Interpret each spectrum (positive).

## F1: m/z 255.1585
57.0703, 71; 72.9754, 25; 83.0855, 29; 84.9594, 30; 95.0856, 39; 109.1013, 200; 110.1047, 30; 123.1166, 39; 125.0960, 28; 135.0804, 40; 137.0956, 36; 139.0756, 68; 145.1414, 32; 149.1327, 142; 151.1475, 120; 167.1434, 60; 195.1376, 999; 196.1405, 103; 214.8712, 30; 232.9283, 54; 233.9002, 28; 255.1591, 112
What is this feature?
C14H23O4+; most likely C14H22O4 as [M+H]+. No structure assigned. (p = 0.88). tR 4.8 min.
Fragment ions: 255.1591 precursor; 195.1376 C12H19O2+ loss of C2H4O2; 167.1434 C11H19O+ loss of C3H4O3; 151.1475 C11H19+ loss of C3H4O4; 149.1327 C11H17+ loss of C3H6O4; 139.0756 C8H11O2+ loss of C6H12O2; 109.1013 C8H13+ loss of C6H10O4; 57.0703 C4H9+ loss of C10H14O4

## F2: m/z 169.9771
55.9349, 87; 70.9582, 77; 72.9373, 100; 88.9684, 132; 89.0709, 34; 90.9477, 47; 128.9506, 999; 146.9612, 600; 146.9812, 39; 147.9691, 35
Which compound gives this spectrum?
Likely inorganic or metal-containing ion. (p = 0.80). tR 5.0 min.

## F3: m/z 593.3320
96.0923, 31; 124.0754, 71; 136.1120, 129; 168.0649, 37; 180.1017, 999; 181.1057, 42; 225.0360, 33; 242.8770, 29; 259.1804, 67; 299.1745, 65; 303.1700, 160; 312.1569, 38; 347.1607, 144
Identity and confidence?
Tentatively Urobilinogen, CCC1=C(C)C(Cc2[nH]c(Cc3[nH]c(CC4NC(=O)C(C)=C4CC)c(C)c3CCC(=O)O)c(CCC(=O)O)c2C)NC1=O (C33H44N4O6, [M+H]+). Class: Tetrapyrroles and derivatives. (p = 0.60). tR 5.0 min.
Fragment ions: 347.1607 C18H23N2O5+; 303.1700 C17H23N2O3+; 299.1745 C18H23N2O2+; 259.1804 C16H23N2O+; 180.1017 C10H14NO2+; 136.1120 C9H14N+; 124.0754 C7H10NO+
Structure candidates for C33H44N4O6 [M+H]+, most likely first: Urobilinogen, CCC1=C(C)C(Cc2[nH]c(Cc3[nH]c(CC4NC(=O)C(C)=C4CC)c(C)c3CCC(=O)O)c(CCC(=O)O)c2C)NC1=O 0.60; CCC1=C(C)C(Cc2[nH]c(Cc3[nH]c(CC4NC(=O)C(CC)=C4C)c(C)c3CCC(=O)O)c(CCC(=O)O)c2C)NC1=O 0.08; something else 0.32

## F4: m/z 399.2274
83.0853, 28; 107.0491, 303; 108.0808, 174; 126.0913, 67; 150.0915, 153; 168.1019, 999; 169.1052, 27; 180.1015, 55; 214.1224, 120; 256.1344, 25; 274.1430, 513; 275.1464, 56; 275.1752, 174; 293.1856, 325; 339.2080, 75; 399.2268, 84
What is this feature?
C23H31N2O4+; most likely C23H30N2O4 as [M+H]+. No structure assigned. (p = 0.84). tR 4.6 min.
Fragment ions: 399.2268 precursor; 293.1856 C16H25N2O3+ loss of C7H6O; 275.1752 C16H23N2O2+ loss of C7H8O2; 274.1430 C16H20NO3+ loss of C7H11NO; 214.1224 C14H16NO+ loss of C9H15NO3; 180.1015 C10H14NO2+; 168.1019 C9H14NO2+; 150.0915 C9H12NO+; 126.0913 C7H12NO+; 108.0808 C7H10N+; 107.0491 C7H7O+

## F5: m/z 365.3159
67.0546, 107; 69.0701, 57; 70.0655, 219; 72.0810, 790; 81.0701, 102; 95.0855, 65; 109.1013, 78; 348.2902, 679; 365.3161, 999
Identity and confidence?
A weak lead: FA 18:3;O amide of putrescine, C22H40N2O2, [M+H]+. (p = 0.82). tR 4.7 min.
Fragment ions: 365.3161 precursor; 348.2902 C22H38NO2+ loss of NH3; 109.1013 C8H13+; 95.0855 C7H11+; 81.0701 C6H9+; 72.0810 C4H10N+; 70.0655 C4H8N+; 69.0701 C5H9+; 67.0546 C5H7+

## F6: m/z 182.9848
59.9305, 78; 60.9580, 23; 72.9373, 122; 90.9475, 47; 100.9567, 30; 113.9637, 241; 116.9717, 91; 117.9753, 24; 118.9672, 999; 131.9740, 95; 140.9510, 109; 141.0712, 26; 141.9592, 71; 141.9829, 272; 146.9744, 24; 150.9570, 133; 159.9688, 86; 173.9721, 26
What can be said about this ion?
Likely inorganic or metal-containing ion. (p = 0.80). tR 4.9 min.

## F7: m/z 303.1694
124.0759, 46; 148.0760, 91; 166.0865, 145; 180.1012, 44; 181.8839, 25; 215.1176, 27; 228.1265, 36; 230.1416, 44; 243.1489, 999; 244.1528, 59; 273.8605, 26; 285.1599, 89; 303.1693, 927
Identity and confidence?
[M+H]+ of C17H22N2O3; a weak lead is CCC1=C(C)C(=O)NC1=Cc1[nH]c(C)c(CCC(=O)O)c1C or something close to it. Class: Tetrapyrroles and derivatives. (p = 0.52). tR 4.5 min.
Fragment ions: 303.1693 precursor; 285.1599 C17H21N2O2+ loss of H2O; 243.1489 C15H19N2O+ loss of C2H4O2; 180.1012 C10H14NO2+ loss of C7H9NO; 166.0865 C9H12NO2+ loss of C8H11NO; 148.0760 C9H10NO+ loss of C8H13NO2; 124.0759 C7H10NO+ loss of C10H13NO2
Structure candidates for C17H22N2O3 [M+H]+, most likely first: CCC1=C(C)C(=O)NC1=Cc1[nH]c(C)c(CCC(=O)O)c1C 0.29; CCC1=C(CC)C(=Cc2[nH]cc(CCC(=O)O)c2C)NC1=O 0.05; CCC1=C(C)C(=O)NC1=Cc1cc(C)c(CCCC(=O)O)[nH]1 0.04; something else 0.62

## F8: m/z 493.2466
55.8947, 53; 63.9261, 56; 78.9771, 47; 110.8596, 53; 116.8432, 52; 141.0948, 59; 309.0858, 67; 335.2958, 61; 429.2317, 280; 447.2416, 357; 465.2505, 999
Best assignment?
Precursor loses CH2O2 to 447.2416, CH2O2 + H2O to 429.2317. tR 4.7 min.

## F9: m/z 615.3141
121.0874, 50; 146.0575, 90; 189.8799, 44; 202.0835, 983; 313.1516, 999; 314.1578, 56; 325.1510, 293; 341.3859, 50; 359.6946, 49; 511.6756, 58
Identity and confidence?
Likely Urobilinogen, CCC1=C(C)C(Cc2[nH]c(Cc3[nH]c(CC4NC(=O)C(C)=C4CC)c(C)c3CCC(=O)O)c(CCC(=O)O)c2C)NC1=O (C33H44N4O6, [M+Na]+). (p = 0.73). tR 5.1 min.
Fragment ions: 202.0835 C10H13NNaO2+; 146.0575 C7H9NNaO+
Structure candidates for C33H44N4O6 [M+Na]+, most likely first: Urobilinogen, CCC1=C(C)C(Cc2[nH]c(Cc3[nH]c(CC4NC(=O)C(C)=C4CC)c(C)c3CCC(=O)O)c(CCC(=O)O)c2C)NC1=O 0.73; CCC1=C(C)C(Cc2[nH]c(Cc3[nH]c(CC4NC(=O)C(CC)=C4C)c(C)c3CCC(=O)O)c(CCC(=O)O)c2C)NC1=O 0.08; something else 0.19

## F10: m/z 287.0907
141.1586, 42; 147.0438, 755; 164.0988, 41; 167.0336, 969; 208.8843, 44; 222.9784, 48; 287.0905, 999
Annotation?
Likely Sakuranetin, COc1cc(O)c2c(c1)OC(c1ccc(O)cc1)CC2=O (C16H14O5, [M+H]+). Class: Flavonoids. (p = 0.73). tR 5.0 min.
Fragment ions: 287.0905 precursor; 167.0336 C8H7O4+ loss of C8H8O; 147.0438 C9H7O2+ loss of C7H8O3
Structure candidates for C16H14O5 [M+H]+, most likely first: Sakuranetin, COc1cc(O)c2c(c1)OC(c1ccc(O)cc1)CC2=O 0.73; something else 0.27

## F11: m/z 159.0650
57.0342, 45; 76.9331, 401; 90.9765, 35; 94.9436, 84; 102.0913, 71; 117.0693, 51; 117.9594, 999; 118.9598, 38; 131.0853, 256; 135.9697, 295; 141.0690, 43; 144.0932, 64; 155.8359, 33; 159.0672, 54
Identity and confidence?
Likely inorganic or metal-containing ion. A better scan would help confirm this. (p = 0.78). tR 4.9 min.

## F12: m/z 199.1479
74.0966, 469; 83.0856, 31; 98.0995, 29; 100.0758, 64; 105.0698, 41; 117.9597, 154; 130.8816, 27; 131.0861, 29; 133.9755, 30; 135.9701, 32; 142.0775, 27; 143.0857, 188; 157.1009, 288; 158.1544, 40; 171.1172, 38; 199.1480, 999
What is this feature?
Best ion formula, uncertain: C15H19+. May be an in-source fragment. tR 4.7 min.

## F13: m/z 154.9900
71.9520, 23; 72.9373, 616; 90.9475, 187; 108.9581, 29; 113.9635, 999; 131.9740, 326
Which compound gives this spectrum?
Likely inorganic or metal-containing ion. (p = 0.80). tR 4.7 min.

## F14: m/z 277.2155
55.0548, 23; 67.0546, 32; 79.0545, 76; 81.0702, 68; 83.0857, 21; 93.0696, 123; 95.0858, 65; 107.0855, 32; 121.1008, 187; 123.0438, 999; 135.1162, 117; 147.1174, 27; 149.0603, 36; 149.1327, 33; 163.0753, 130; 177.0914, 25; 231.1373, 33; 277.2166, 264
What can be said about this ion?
C18H29O2+; most likely C18H28O2 as [M+H]+. No structure assigned. A better scan would help confirm this. (p = 0.75). tR 5.1 min.
Fragment ions: 277.2166 precursor; 163.0753 C10H11O2+ loss of C8H18; 135.1162 C10H15+ loss of C8H14O2; 123.0438 C7H7O2+ loss of C11H22; 121.1008 C9H13+ loss of C9H16O2; 95.0858 C7H11+ loss of C11H18O2; 93.0696 C7H9+ loss of C11H20O2; 81.0702 C6H9+ loss of C12H20O2; 79.0545 C6H7+ loss of C12H22O2

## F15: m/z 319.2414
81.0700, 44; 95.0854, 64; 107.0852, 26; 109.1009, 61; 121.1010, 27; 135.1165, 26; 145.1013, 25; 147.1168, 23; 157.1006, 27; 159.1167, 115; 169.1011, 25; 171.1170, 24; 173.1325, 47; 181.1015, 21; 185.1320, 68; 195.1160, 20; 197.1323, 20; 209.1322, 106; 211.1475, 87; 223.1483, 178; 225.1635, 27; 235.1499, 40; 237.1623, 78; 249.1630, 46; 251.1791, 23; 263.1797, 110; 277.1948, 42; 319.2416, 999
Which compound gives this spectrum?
Best ion formula, uncertain: C24H31+. (p = 0.77). tR 4.5 min.
Fragment ions: 319.2416 precursor; 277.1948 C21H25+ loss of C3H6; 263.1797 C20H23+ loss of C4H8; 251.1791 C19H23+ loss of C5H8; 249.1630 C19H21+ loss of C5H10; 225.1635 C17H21+ loss of C7H10; 223.1483 C17H19+ loss of C7H12; 211.1475 C16H19+ loss of C8H12; 209.1322 C16H17+ loss of C8H14; 197.1323 C15H17+ loss of C9H14; 195.1160 C15H15+ loss of C9H16; 185.1320 C14H17+ loss of C10H14; 181.1015 C14H13+ loss of C10H18; 173.1325 C13H17+ loss of C11H14; 171.1170 C13H15+ loss of C11H16; 169.1011 C13H13+ loss of C11H18; 159.1167 C12H15+ loss of C12H16; 157.1006 C12H13+ loss of C12H18; 147.1168 C11H15+ loss of C13H16; 145.1013 C11H13+ loss of C13H18; 135.1165 C10H15+ loss of C14H16; 121.1010 C9H13+ loss of C15H18; 109.1009 C8H13+; 107.0852 C8H11+; 95.0854 C7H11+; 81.0700 C6H9+

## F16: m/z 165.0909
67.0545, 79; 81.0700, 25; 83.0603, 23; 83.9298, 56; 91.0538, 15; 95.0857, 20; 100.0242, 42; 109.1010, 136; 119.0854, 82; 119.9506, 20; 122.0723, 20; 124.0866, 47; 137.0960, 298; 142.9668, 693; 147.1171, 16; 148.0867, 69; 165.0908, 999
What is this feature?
Composition C10H13O2+; not identified further. tR 4.6 min.

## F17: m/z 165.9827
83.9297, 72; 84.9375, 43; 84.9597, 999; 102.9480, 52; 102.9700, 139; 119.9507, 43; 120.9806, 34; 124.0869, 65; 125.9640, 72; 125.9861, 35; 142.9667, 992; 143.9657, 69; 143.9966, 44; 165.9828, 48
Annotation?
Likely inorganic or metal-containing ion. (p = 0.80). tR 4.8 min.

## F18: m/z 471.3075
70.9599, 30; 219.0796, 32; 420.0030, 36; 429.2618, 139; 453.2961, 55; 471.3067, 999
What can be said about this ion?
Best ion formula, uncertain: C27H44NaO5+. (p = 0.79). tR 4.9 min.
Fragment ions: 471.3067 precursor; 453.2961 C27H42NaO4+ loss of H2O; 429.2618 C24H38NaO5+ loss of C3H6
Structure candidates for C27H44O5 [M+Na]+, most likely first: CCCCCCCC1(CCC2C=CC(=O)C2CC=CCCCC(=O)OC(C)C)OCCO1 0.08; CC(C)OC(=O)CCC(C)C1CCC2C3C(O)CC4CC(O)CCC4(C)C3CC(=O)C12C (in silico) 0.06; something else 0.86

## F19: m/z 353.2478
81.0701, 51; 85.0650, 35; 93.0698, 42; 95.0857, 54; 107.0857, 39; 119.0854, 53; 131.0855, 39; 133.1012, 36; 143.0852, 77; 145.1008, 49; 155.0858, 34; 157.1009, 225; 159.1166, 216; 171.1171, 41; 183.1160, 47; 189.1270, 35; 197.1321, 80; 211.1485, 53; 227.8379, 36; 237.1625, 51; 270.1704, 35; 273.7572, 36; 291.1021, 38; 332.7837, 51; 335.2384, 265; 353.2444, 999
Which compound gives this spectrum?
Precursor loses H2O to 335.2384. Small ions: 171.1171 C13H15+, 159.1166 C12H15+, 157.1009 C12H13+, 155.0858 C12H11+, 145.1008 C11H13+, 143.0852 C11H11+, 133.1012 C10H13+, 131.0855 C10H11+, 119.0854 C9H11+, 107.0857 C8H11+, 95.0857 C7H11+, 93.0698 C7H9+, 85.0650 C5H9O+, 81.0701 C6H9+. tR 4.9 min.

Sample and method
Organism: Rattus
Instrument: Q Exactive
Preparation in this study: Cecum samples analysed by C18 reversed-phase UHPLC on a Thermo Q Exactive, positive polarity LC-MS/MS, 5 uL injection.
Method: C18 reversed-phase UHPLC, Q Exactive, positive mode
Material: cecum
Project: SEED - Rat Cecum
Tags: SEED, CMI, rat, cecum
Accession: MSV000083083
